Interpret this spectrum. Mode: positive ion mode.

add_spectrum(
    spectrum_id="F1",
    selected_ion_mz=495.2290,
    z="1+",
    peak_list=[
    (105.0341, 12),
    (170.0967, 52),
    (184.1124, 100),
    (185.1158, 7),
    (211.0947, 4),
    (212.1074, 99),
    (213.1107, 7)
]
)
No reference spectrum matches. No confident formula. By mass alone: 170.0967 C12H12N+. It comes off at 45.9 min.

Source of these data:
Sample origin: Aspergillus terreus
MS platform: Q Exactive
Data set: FAC-MS A terreus
Tags: FAC-MS
Repository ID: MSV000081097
